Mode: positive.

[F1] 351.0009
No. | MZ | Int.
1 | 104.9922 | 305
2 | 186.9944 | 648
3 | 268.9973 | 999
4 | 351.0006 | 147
Likely salt cluster ion: C8H12O8Na5+. Estimated probability 0.88. It comes off at 26 s.

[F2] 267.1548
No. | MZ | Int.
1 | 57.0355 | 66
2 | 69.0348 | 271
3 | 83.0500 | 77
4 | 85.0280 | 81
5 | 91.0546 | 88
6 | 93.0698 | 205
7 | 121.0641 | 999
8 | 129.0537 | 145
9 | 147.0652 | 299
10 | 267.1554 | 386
Low-mass fragments fit 91.0546 C7H7+, 85.0280 C4H5O2+, 83.0500 C5H7O+. Formula candidates: C10H23N2O6+ 0.13. It comes off at 29 s.

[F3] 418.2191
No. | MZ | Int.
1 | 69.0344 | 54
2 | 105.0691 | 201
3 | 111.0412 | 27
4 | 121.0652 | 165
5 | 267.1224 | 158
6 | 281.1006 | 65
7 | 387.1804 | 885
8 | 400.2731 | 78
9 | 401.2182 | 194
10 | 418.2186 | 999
Low-mass fragments fit 121.0652 C8H9O+, 105.0691 C8H9+, 69.0344 C4H5O+. Formula candidates: C23H32NO6+ 0.13. It comes off at 31 s.

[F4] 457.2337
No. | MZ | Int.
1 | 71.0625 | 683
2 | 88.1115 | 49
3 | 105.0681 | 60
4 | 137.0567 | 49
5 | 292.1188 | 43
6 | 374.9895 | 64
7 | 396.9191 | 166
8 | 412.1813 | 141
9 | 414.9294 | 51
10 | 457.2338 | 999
Low-mass fragments fit 88.1115 C5H14N+. It comes off at 32 s.

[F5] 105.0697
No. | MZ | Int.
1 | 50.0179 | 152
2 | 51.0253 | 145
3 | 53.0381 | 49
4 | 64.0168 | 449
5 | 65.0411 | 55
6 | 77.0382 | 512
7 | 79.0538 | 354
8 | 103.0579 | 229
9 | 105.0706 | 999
Composition C8H9+; not identified further. This scan alone may not settle the call. It comes off at 33 s.

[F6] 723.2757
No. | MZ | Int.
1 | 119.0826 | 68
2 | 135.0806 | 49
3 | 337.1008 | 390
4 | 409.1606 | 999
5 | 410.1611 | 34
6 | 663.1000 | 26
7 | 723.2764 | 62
Formula candidates: C40H44NaO11+ 0.21. It comes off at 40 s.

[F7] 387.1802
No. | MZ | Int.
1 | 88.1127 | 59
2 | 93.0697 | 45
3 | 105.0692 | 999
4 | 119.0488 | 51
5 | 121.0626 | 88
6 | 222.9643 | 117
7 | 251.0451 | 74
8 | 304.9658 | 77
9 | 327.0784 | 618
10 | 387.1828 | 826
Low-mass fragments fit 105.0692 C8H9+, 88.1127 C5H14N+. It comes off at 60 s.

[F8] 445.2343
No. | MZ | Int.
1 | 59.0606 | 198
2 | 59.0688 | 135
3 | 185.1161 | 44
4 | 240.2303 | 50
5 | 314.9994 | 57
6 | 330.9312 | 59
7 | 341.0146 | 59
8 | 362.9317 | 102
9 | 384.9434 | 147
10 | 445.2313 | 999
Low-mass fragments fit 59.0606 C2H7N2+. It comes off at 63 s.

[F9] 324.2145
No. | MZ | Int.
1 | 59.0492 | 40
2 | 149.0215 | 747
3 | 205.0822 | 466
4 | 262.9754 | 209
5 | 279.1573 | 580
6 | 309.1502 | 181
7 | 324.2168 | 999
Precursor loses C2H7N to 279.1573. Low-mass fragments fit 59.0492 C3H7O+. It comes off at 132 s.

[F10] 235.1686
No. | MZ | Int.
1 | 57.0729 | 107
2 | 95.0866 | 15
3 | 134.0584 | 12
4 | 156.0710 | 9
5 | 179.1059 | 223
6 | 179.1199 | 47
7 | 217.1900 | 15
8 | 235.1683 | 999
Likely formula C15H22O2 ([M+H]+, ion C15H23O2+). This scan alone may not settle the call. Estimated probability 0.72. It comes off at 136 s.
Fragment ions: 235.1683 C15H23O2+ precursor; 179.1059 C11H15O2+ (loss of C4H8)
Possible structures for C15H22O2 [M+H]+ (probability): 3,5-Ditert-butyl-4-hydroxybenzaldehyde, CC(C)(C)c1cc(C=O)cc(C(C)(C)C)c1O, p=26%; 3,5-Di-tert-butylsalicylaldehyde, CC(C)(C)c1cc(C=O)c(O)c(C(C)(C)C)c1, p=4%; butan-2-yl 4-tert-butylbenzoate, CCC(C)OC(=O)c1ccc(C(C)(C)C)cc1, p=3%; butyl 3-tert-butylbenzoate, CCCCOC(=O)c1cccc(C(C)(C)C)c1, p=3%; other, p=64%

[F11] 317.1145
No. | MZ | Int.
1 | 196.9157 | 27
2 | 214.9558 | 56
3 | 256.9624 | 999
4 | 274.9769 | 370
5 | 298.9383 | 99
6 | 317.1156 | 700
Best ion formula, uncertain: C19H18NaO3+. This ion alone may not settle the call. Much of the strong signal is not assigned to this ion. It comes off at 137 s.

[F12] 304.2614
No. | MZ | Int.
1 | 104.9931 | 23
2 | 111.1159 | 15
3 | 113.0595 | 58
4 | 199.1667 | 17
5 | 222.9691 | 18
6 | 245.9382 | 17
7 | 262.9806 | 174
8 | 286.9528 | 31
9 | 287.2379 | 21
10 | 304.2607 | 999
Composition C18H35NNaO+; not identified further. This ion alone may not settle the call. It comes off at 165 s.

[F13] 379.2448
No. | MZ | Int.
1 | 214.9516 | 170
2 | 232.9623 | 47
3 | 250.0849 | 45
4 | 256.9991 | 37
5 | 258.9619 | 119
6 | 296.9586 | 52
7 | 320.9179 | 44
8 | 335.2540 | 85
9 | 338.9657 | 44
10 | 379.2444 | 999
Precursor loses CO2 to 335.2540. It comes off at 182 s.

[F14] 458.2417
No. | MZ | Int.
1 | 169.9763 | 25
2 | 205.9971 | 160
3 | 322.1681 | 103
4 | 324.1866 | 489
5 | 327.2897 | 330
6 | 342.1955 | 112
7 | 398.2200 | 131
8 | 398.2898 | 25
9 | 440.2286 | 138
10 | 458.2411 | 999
Precursor loses H2O to 440.2286, C2H4O2 to 398.2200. It comes off at 192 s.

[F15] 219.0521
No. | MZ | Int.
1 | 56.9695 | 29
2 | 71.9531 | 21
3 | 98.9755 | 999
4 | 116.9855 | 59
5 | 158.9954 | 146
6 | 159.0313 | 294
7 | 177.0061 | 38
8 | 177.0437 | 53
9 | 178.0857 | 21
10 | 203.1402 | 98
Reads as metal adduct ion. Estimated probability 0.60. It comes off at 207 s.

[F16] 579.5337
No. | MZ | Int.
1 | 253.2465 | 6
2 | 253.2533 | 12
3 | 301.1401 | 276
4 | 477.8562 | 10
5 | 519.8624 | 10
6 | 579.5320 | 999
Formula candidates: C37H71O4+ 0.67. It comes off at 209 s.

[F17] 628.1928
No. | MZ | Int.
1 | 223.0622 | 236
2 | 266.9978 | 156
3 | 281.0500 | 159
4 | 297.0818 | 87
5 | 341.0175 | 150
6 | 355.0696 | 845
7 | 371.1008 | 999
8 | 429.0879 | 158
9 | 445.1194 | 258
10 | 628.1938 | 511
No confident match or formula. It comes off at 235 s.

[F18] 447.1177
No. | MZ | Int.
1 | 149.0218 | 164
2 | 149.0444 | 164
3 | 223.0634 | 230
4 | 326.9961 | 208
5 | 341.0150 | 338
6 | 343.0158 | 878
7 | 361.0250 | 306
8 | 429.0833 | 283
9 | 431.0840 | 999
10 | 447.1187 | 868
Reads as metal adduct ion. Estimated probability 0.56. It comes off at 288 s.

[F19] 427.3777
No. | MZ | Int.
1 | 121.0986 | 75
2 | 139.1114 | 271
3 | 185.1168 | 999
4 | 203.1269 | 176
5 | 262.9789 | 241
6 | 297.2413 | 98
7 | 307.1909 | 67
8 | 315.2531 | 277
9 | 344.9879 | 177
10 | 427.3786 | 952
Likely formula C26H50O4 ([M+H]+, ion C26H51O4+). Estimated probability 0.95. It comes off at 395 s.
Fragment ions: 427.3786 C26H51O4+ precursor; 315.2531 C18H35O4+; 297.2413 C18H33O3+; 203.1269 C10H19O4+; 185.1168 C10H17O3+; 139.1114 C9H15O+
Possible structures for C26H50O4 [M+H]+ (probability): bis (2ethylhexyl) sebacate, CCCCC(CC)COC(=O)CCCCCCCCC(=O)OCC(CC)CCCC, p=7%; Dioctyl sebacate, CCCCCCCCOC(=O)CCCCCCCCC(=O)OCCCCCCCC, p=6%; other, p=87%

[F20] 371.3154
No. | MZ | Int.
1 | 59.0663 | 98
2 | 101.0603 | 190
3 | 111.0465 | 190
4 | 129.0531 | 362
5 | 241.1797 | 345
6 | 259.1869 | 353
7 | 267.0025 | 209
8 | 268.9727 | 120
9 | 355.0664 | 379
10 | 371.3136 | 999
Composition C22H43O4+; not identified further. This scan alone may not settle the call. It comes off at 398 s.

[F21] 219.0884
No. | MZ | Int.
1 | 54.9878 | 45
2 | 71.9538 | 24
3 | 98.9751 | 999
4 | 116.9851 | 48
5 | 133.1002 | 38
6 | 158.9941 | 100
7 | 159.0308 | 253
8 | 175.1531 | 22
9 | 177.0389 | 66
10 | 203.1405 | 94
Reads as metal adduct ion. Estimated probability 0.71. It comes off at 412 s.

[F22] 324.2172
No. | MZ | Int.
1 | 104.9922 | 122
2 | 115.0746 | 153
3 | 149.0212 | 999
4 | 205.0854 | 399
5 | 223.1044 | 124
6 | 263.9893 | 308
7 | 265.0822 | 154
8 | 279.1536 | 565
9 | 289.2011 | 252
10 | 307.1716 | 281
Best ion formula, uncertain: C18H30NO4+. This spectrum alone may not be enough to confirm it. It comes off at 424 s.

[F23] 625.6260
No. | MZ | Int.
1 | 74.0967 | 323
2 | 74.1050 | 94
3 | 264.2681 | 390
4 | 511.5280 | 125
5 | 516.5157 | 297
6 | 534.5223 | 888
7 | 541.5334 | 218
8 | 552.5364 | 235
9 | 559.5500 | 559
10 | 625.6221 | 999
Low-mass fragments fit 74.0967 C4H12N+. Formula candidates: C39H81N2O3+ 0.13. It comes off at 428 s.

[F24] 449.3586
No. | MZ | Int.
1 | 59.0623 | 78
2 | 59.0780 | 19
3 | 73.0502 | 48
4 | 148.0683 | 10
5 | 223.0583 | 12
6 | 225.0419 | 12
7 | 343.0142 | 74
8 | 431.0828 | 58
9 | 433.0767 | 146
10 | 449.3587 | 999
Composition C26H50NaO4+; not identified further. This ion alone may not settle the call. It comes off at 457 s.

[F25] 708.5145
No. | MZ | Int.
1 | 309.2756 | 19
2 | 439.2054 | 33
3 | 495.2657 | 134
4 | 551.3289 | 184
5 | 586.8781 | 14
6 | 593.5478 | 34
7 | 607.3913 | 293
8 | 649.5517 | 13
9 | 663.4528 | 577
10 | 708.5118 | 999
Precursor loses C2H7N to 663.4528. Formula candidates: C37H75NO9P+ 0.35. It comes off at 460 s.

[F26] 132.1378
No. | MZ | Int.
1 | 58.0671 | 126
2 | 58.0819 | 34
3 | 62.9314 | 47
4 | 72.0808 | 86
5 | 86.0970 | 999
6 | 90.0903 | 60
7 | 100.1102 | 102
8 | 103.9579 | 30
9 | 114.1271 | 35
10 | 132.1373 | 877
Likely formula C7H17NO ([M+H]+, ion C7H18NO+). Likely class: Organonitrogen compounds. Estimated probability 0.89. It comes off at 469 s.
Fragment ions: 132.1373 C7H18NO+ precursor; 90.0903 C4H12NO+ (loss of C3H6); 86.0970 C5H12N+ (loss of C2H6O); 72.0808 C4H10N+ (loss of C3H8O)

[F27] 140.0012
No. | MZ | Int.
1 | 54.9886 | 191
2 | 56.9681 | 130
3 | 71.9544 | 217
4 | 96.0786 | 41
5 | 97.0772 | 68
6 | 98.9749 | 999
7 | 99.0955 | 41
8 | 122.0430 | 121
Reads as inorganic or metal-containing ion. Estimated probability 0.80. It comes off at 484 s.

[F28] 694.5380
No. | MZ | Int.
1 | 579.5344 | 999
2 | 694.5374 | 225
Best ion formula, uncertain: C37H77NO8P+. This scan alone may not settle the call. It comes off at 566 s.

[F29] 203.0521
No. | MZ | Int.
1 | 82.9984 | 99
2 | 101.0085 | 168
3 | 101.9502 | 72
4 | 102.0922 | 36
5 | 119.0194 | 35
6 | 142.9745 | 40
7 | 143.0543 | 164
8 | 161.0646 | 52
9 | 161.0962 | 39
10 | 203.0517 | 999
Unassigned. It comes off at 574 s.

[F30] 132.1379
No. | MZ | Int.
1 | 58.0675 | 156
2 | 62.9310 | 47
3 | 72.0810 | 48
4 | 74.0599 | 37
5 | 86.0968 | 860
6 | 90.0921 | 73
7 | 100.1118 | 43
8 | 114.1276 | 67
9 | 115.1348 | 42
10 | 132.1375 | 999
Likely formula C7H17NO ([M+H]+, ion C7H18NO+). Estimated probability 0.78. It comes off at 576 s.
Fragment ions: 132.1375 C7H18NO+ precursor; 114.1276 C7H16N+ (loss of H2O); 100.1118 C6H14N+ (loss of CH4O); 90.0921 C4H12NO+ (loss of C3H6); 86.0968 C5H12N+ (loss of C2H6O); 74.0599 C3H8NO+ (loss of C4H10); 72.0810 C4H10N+ (loss of C3H8O)
Possible structures for C7H17NO [M+H]+ (probability): N-methyl-N-propylpropan-1-amine oxide, CCC[N+](C)([O-])CCC (in silico), p=13%; other, p=87%

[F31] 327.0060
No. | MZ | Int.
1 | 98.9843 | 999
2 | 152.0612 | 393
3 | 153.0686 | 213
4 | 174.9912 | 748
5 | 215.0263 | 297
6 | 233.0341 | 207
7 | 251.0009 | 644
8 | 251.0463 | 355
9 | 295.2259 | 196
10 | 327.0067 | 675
Best ion formula, uncertain: C9H19Cl3O4P+. It comes off at 584 s.

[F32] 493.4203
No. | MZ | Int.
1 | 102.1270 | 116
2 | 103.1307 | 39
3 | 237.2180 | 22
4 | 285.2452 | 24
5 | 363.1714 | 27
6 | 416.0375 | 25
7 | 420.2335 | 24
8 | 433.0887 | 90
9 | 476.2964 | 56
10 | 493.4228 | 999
Low-mass fragments fit 102.1270 C6H16N+. It comes off at 589 s.

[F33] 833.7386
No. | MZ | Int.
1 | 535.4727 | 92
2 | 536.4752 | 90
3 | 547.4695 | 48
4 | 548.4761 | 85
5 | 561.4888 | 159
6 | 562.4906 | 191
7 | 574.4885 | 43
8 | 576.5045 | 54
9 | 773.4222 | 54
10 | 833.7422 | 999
Best ion formula, uncertain: C52H98NO6+. It comes off at 607 s.

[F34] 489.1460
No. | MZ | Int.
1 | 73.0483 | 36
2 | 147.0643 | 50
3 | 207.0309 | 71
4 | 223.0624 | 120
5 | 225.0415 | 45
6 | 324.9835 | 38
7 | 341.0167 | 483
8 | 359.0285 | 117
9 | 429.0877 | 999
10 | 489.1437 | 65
Reads as siloxane background ion. Estimated probability 0.95. It comes off at 619 s.

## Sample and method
Material: lipid standards
Run type: standard
Method: QTOF positive mode
Dataset: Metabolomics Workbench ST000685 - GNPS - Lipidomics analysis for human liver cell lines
